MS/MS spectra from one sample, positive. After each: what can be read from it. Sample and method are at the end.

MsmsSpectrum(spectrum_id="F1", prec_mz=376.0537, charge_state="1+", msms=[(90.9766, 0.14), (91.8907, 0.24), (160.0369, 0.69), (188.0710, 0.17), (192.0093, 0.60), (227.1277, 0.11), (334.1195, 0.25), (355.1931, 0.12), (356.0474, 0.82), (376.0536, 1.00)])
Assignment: Likely 4'-O-Demethyl pantoprazole sulfide, COc1c(CSc2nc3ccc(OC(F)F)cc3[nH]2)[nH]ccc1=O (C15H13F2N3O3S, [M+Na]+). Class: Benzimidazoles. This scan alone may not settle the call. (p = 0.70). RT 3.3 min.
Possible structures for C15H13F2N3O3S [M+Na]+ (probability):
- 4'-O-Demethyl pantoprazole sulfide, COc1c(CSc2nc3ccc(OC(F)F)cc3[nH]2)[nH]ccc1=O (0.70)
- not listed (0.30)
Fragment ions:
- 160.0369 = C7H7NNaO2+
- 356.0474 = C15H12FN3NaO3S+ (loss of HF)
- 376.0536 = C15H13F2N3NaO3S+ precursor

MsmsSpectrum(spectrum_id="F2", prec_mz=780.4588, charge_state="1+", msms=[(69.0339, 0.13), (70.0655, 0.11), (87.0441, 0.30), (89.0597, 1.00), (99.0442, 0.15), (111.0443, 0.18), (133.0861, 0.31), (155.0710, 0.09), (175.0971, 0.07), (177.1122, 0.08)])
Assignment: Low-mass fragments fit 133.0861 C6H13O3+, 111.0443 C6H7O2+, 99.0442 C5H7O2+, 89.0597 C4H9O2+, 87.0441 C4H7O2+, 70.0655 C4H8N+, 69.0339 C4H5O+. RT 2.9 min.

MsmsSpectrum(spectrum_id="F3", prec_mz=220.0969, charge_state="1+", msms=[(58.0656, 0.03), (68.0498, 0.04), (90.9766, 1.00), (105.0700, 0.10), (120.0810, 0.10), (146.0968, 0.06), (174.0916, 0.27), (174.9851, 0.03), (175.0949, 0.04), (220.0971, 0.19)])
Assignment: Best ion formula, uncertain: C12H14NO3+. Much of the strong signal is not assigned to this ion. RT 2.8 min.

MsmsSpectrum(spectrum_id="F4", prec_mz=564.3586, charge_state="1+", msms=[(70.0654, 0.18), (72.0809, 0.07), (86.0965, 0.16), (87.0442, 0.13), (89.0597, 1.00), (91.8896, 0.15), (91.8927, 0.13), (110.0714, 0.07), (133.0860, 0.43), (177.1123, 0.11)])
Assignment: Likely dodecaethylene glycol, OCCOCCOCCOCCOCCOCCOCCOCCOCCOCCOCCOCCO (C24H50O13, [M+NH4]+). Class: Organooxygen compounds. (p = 0.84). RT 2.8 min.
Possible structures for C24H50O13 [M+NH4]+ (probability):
- dodecaethylene glycol, OCCOCCOCCOCCOCCOCCOCCOCCOCCOCCOCCOCCO (0.84)
- not listed (0.16)
Fragment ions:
- 87.0442 = C4H7O2+
- 89.0597 = C4H9O2+ (piece *CCOCCO)
- 133.0860 = C6H13O3+ (piece *CCOCCOCCO)
- 177.1123 = C8H17O4+ (piece *CCOCCOCCOCCO)

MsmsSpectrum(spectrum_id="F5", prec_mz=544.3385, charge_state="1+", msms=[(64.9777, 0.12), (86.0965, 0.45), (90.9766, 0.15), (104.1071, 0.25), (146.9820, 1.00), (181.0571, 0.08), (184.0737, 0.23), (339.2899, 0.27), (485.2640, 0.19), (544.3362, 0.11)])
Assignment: Likely the lipid LPC 18:1 (C26H52NO7P, [M+Na]+). (p = 0.77). RT 5.4 min.
Fragment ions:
- 86.0965 = C5H12N+
- 104.1071 = C5H14NO+
- 146.9820 = C2H5NaO4P+
- 339.2899 = C21H39O3+
- 485.2640 = C23H43NaO7P+ (loss of C3H9N)
- 544.3362 = C26H52NNaO7P+ precursor

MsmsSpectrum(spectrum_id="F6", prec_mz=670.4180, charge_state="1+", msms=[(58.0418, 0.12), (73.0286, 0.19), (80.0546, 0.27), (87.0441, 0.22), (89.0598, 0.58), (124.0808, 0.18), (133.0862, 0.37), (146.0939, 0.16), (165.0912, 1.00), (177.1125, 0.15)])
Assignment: Low-mass fragments fit 165.0912 C10H13O2+, 133.0862 C6H13O3+, 89.0598 C4H9O2+, 87.0441 C4H7O2+, 73.0286 C3H5O2+. RT 4.7 min.

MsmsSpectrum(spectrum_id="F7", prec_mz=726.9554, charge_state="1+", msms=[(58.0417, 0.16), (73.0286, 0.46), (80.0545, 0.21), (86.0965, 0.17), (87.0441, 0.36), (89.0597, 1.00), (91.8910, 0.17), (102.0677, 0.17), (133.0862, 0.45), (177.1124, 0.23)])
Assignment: Low-mass fragments fit 133.0862 C6H13O3+, 89.0597 C4H9O2+, 87.0441 C4H7O2+, 86.0965 C5H12N+, 73.0286 C3H5O2+. RT 4.2 min.

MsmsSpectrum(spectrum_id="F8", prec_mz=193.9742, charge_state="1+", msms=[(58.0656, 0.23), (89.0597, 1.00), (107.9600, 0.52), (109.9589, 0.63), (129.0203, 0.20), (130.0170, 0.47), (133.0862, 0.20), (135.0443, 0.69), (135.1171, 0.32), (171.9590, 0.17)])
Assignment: No annotation. RT 4.7 min.

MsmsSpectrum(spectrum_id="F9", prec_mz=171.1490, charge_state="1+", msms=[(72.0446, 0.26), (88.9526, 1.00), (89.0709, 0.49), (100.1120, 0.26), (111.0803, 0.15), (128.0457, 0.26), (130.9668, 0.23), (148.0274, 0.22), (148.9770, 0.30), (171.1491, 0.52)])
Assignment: Best ion formula, uncertain: C9H19N2O+. Much of the strong signal is not assigned to this ion. RT 3.7 min.

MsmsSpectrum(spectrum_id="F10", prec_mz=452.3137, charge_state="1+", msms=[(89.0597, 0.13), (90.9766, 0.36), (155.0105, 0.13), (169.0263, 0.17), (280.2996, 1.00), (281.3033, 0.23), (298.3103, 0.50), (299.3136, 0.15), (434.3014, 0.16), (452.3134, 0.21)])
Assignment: A weak lead: LPE O-17:1, C22H46NO6P, [M+H]+. (p = 0.60). RT 5.7 min.
Fragment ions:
- 155.0105 = C3H8O5P+
- 169.0263 = C4H10O5P+
- 280.2996 = C19H38N+
- 298.3103 = C19H40NO+
- 452.3134 = C22H47NO6P+ precursor

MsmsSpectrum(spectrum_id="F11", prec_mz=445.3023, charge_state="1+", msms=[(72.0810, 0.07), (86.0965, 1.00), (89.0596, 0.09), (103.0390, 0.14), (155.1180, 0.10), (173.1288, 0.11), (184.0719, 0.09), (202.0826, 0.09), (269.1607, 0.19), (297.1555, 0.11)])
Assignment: Ion C21H41N4O6+, likely [M+H]+ of C21H40N4O6; structure open. This scan alone may not settle the call. (p = 0.90). RT 2.5 min.
Fragment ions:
- 72.0810 = C4H10N+
- 86.0965 = C5H12N+
- 103.0390 = C4H7O3+
- 155.1180 = C8H15N2O+
- 173.1288 = C8H17N2O2+
- 184.0719 = C7H10N3O3+
- 202.0826 = C7H12N3O4+
- 269.1607 = C12H21N4O3+

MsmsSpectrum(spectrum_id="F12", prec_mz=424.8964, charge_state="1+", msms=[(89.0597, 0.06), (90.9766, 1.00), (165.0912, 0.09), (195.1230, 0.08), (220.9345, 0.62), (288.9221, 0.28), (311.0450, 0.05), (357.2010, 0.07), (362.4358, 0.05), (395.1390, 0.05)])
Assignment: Low-mass fragments fit 165.0912 C10H13O2+, 89.0597 C4H9O2+. RT 4.8 min.

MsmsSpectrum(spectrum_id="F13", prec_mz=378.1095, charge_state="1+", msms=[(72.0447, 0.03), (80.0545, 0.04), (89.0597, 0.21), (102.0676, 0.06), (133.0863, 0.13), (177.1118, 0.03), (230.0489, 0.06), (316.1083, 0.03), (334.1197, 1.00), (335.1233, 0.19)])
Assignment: Mass differences fit CO2 to 334.1197. Low-mass fragments fit 133.0863 C6H13O3+, 89.0597 C4H9O2+. Tentative formulas, best first: C18H21NO6P+, score 0.44; C15H21N3NaO5S+, score 0.09. RT 3.0 min.

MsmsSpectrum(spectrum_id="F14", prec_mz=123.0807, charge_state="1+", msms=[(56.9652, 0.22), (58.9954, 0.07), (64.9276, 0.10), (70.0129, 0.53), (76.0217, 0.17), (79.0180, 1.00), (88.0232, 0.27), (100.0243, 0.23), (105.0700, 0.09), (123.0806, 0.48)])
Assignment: Ion formula C8H11O+; adduct and structure open. May be an in-source fragment. RT 2.5 min.

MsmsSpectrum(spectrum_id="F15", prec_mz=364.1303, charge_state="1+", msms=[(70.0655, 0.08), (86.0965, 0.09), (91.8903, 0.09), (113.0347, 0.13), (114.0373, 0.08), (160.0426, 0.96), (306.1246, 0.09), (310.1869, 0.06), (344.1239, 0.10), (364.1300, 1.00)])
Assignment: Mass differences fit HF to 344.1239. Low-mass fragments fit 113.0347 C4H5N2O2+, 86.0965 C5H12N+, 70.0655 C4H8N+. RT 2.5 min.

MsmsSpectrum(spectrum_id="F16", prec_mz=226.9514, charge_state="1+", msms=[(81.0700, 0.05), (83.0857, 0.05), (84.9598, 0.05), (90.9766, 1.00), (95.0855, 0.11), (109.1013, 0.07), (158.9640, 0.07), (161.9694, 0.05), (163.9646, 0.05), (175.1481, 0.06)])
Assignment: Likely salt cluster ion: C3HO4F3Na3+. This scan alone may not settle the call. (p = 0.93). RT 4.3 min.

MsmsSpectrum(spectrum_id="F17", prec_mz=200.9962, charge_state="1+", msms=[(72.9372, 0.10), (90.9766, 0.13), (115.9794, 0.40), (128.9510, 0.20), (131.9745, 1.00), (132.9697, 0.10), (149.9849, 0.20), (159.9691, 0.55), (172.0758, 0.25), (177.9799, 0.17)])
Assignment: Likely inorganic or metal-containing ion. (p = 0.80). RT 5.5 min.

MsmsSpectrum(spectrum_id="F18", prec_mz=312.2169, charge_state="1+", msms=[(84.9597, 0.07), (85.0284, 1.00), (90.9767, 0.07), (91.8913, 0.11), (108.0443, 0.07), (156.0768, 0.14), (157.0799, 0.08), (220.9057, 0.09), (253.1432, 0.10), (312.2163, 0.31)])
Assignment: Best ion formula, uncertain: C17H30NO4+. (p = 0.82). RT 3.5 min.
Fragment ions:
- 85.0284 = C4H5O2+
- 108.0443 = C6H6NO+
- 253.1432 = C14H21O4+ (loss of C3H9N)
- 312.2163 = C17H30NO4+ precursor

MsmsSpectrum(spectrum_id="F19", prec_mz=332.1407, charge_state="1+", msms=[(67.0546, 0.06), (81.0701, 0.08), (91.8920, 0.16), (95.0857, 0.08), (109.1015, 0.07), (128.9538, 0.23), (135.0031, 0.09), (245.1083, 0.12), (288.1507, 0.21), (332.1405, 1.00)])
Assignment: Ion C17H19FN3O3+, likely [M+H]+ of C17H18FN3O3; structure open. RT 4.9 min.

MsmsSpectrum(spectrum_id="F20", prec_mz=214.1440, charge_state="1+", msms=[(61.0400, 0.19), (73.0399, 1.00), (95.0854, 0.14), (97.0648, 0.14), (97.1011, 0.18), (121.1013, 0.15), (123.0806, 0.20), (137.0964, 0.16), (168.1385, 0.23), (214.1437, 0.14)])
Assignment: Ion C11H20NO3+, likely [M+H]+ of C11H19NO3; structure open. (p = 0.77). RT 3.6 min.
Fragment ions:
- 95.0854 = C7H11+
- 97.0648 = C6H9O+
- 97.1011 = C7H13+
- 121.1013 = C9H13+ (loss of C2H7NO3)
- 123.0806 = C8H11O+ (loss of C3H9NO2)
- 137.0964 = C9H13O+ (loss of C2H7NO2)
- 168.1385 = C10H18NO+ (loss of CH2O2)
- 214.1437 = C11H20NO3+ precursor

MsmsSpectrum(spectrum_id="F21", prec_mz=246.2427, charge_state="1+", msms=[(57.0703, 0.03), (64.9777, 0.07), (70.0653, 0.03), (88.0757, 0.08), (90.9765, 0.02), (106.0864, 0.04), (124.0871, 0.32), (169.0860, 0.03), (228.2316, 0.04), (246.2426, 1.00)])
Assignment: Ion formula C14H32NO2+; adduct and structure open. RT 3.8 min.

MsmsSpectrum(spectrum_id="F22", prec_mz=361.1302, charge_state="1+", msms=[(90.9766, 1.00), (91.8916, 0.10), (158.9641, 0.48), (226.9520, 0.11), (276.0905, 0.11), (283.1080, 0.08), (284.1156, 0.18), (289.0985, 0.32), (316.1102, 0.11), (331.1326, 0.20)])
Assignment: No confident match or formula. RT 3.9 min.

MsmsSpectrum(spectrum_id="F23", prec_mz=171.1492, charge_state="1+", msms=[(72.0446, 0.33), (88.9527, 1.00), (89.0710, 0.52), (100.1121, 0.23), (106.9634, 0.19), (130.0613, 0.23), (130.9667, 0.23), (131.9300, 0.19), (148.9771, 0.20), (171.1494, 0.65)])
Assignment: Ion C9H19N2O+, likely [M+H]+ of C9H18N2O; structure open. Much of the strong signal is not assigned to this ion. RT 5.4 min.

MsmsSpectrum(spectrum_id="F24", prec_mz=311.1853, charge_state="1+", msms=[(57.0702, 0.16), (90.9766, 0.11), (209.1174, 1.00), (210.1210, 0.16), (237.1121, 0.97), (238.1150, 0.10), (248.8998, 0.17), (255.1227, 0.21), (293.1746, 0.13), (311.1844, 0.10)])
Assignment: Ion C17H27O5+, likely [M+H]+ of C17H26O5; structure open. (p = 0.80). RT 4.6 min.
Fragment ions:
- 57.0702 = C4H9+
- 209.1174 = C12H17O3+
- 237.1121 = C13H17O4+ (loss of C4H10O)
- 255.1227 = C13H19O5+ (loss of C4H8)
- 293.1746 = C17H25O4+ (loss of H2O)
- 311.1844 = C17H27O5+ precursor

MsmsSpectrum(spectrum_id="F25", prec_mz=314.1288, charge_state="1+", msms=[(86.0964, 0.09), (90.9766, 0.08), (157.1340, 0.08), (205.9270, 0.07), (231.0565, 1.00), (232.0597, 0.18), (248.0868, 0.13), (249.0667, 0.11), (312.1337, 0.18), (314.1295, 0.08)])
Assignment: Low-mass fragments fit 157.1340 C8H17N2O+, 86.0964 C5H12N+. RT 2.6 min.

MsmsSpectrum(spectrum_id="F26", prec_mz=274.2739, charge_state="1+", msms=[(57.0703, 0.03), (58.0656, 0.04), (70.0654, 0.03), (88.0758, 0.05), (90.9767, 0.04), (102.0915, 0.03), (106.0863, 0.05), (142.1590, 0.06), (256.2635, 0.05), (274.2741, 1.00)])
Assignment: Tentatively Lauryldiethanolamine, CCCCCCCCCCCCN(CCO)CCO or a related isomer (C16H35NO2, [M+H]+). (p = 0.55). RT 4.4 min.
Possible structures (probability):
- Lauryldiethanolamine, CCCCCCCCCCCCN(CCO)CCO as [M+H]+ (0.33)
- Palmitic acid, CCCCCCCCCCCCCCCC(=O)O as [M+NH4]+ (0.22)
- not listed (0.45)
Fragment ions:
- 57.0703 = C4H9+
- 58.0656 = C3H8N+
- 70.0654 = C4H8N+
- 88.0758 = C4H10NO+
- 102.0915 = C5H12NO+
- 106.0863 = C4H12NO2+
- 142.1590 = C9H20N+
- 256.2635 = C16H34NO+ (loss of H2O)
- 274.2741 = C16H36NO2+ precursor

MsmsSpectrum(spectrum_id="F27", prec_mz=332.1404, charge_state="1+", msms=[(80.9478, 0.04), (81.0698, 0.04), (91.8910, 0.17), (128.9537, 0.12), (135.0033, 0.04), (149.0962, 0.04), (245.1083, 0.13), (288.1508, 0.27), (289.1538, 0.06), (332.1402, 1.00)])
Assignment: Ion formula C17H19FN3O3+; adduct and structure open. This scan alone may not settle the call. RT 4.3 min.

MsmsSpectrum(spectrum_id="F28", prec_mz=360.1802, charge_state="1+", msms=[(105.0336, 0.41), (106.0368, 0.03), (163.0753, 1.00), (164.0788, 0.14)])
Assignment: [M+NH4]+ of C20H22O5; best candidate, uncertain: Di(propylene glycol) dibenzoate, CC(COCC(C)OC(=O)c1ccccc1)OC(=O)c1ccccc1. Class: Benzene and substituted derivatives. (p = 0.63). RT 5.6 min.
Possible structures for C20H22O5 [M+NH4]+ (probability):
- Di(propylene glycol) dibenzoate, CC(COCC(C)OC(=O)c1ccccc1)OC(=O)c1ccccc1 (0.63)
- 2-(2-benzoyloxypropoxy)propyl benzoate, CC(COC(=O)c1ccccc1)OCC(C)OC(=O)c1ccccc1 (0.14)
- 2-(1-benzoyloxypropan-2-yloxy)propyl benzoate, CC(COC(=O)c1ccccc1)OC(C)COC(=O)c1ccccc1 (0.06)
- 3-(3-benzoyloxypropoxy)propyl benzoate, O=C(OCCCOCCCOC(=O)c1ccccc1)c1ccccc1 (0.04)
- not listed (0.13)
Fragment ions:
- 105.0336 = C7H5O+
- 163.0753 = C10H11O2+

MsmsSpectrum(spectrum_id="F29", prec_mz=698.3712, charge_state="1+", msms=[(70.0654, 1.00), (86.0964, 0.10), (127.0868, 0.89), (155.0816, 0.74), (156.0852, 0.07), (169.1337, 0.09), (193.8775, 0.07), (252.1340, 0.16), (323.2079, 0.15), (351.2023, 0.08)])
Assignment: Ion C31H52N7O11+, likely [M+H]+ of C31H51N7O11; structure open. Class: Polypeptides. (p = 0.88). RT 2.6 min.
Possible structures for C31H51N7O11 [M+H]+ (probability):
- CCC(C)C(NC(=O)C(CCC(=O)O)NC(=O)C(CO)NC(=O)C(NC(=O)C1CCCN1C(=O)C1CCCN1C(=O)CN)C(C)C)C(=O)O (in silico) (0.07)
- CC(C)CC(NC(=O)C(CCC(=O)O)NC(=O)C(CO)NC(=O)C(NC(=O)C1CCCN1C(=O)C1CCCN1C(=O)CN)C(C)C)C(=O)O (in silico) (0.06)
- not listed (0.87)
Fragment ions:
- 70.0654 = C4H8N+
- 86.0964 = C5H12N+
- 127.0868 = C6H11N2O+
- 155.0816 = C7H11N2O2+
- 169.1337 = C9H17N2O+
- 252.1340 = C12H18N3O3+
- 323.2079 = C16H27N4O3+

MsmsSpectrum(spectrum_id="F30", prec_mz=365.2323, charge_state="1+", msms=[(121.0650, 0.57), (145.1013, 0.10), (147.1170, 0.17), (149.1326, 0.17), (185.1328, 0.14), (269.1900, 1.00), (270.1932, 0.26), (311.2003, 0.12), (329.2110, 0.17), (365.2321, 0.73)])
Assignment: Best ion formula, uncertain: C21H33O5+. Class: Steroids and steroid derivatives. (p = 0.70). RT 3.3 min.
Possible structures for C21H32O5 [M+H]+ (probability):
- 20alpha-Dihydrocortisol, CC12CCC(=O)C=C1CCC1C2C(O)CC2(C)C1CCC2(O)C(O)CO (0.46)
- CC12C(=CC(=O)CC1O)CCC1C2CCC2(C)C1CCC2(O)C(O)CO (0.05)
- not listed (0.49)
Fragment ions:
- 121.0650 = C8H9O+
- 145.1013 = C11H13+
- 147.1170 = C11H15+
- 149.1326 = C11H17+
- 185.1328 = C14H17+
- 269.1900 = C19H25O+ (loss of C2H8O4)
- 311.2003 = C21H27O2+ (loss of 3 H2O)
- 329.2110 = C21H29O3+ (loss of 2 H2O)
- 365.2321 = C21H33O5+ precursor

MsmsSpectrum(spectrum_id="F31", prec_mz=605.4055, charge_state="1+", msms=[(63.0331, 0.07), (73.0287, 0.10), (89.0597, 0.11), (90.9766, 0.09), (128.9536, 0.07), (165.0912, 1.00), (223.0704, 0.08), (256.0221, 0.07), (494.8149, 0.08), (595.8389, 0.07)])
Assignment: Low-mass fragments fit 165.0912 C10H13O2+, 89.0597 C4H9O2+, 73.0287 C3H5O2+. Tentative formulas, best first: C35H57O8+, score 0.17. RT 5.0 min.

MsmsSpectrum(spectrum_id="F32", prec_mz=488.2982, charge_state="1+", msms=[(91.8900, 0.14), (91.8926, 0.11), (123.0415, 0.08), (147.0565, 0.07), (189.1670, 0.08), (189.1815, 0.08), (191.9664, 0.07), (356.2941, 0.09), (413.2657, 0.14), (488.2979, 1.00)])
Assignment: Tentatively glycocholic acid, CC(CCC(=O)NCC(=O)O)C1CCC2C3C(O)CC4CC(O)CCC4(C)C3CC(O)C12C or a related isomer (C26H43NO6, [M+Na]+). RT 3.9 min.

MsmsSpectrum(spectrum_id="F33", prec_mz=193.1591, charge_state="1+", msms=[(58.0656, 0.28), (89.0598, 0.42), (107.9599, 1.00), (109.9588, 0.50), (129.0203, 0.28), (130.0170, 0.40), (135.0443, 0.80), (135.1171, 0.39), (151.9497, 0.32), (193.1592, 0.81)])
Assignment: Best ion formula, uncertain: C13H21O+. This spectrum alone may not be enough to confirm it. Much of the strong signal is not assigned to this ion. RT 5.4 min.

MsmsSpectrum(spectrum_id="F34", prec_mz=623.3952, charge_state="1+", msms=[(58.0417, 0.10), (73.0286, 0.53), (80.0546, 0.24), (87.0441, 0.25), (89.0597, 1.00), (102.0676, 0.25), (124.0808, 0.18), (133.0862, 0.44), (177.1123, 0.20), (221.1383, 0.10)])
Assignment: Low-mass fragments fit 133.0862 C6H13O3+, 89.0597 C4H9O2+, 87.0441 C4H7O2+, 73.0286 C3H5O2+. RT 4.3 min.

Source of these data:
Organism: Homo sapiens
MS platform: Q Exactive
Preparation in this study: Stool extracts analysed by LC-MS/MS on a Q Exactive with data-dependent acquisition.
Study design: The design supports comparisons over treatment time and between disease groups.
Time: week 3
Material: feces
Clinical group: ulcerative colitis
Title: Untargeted Metabolomics Samples UCSD
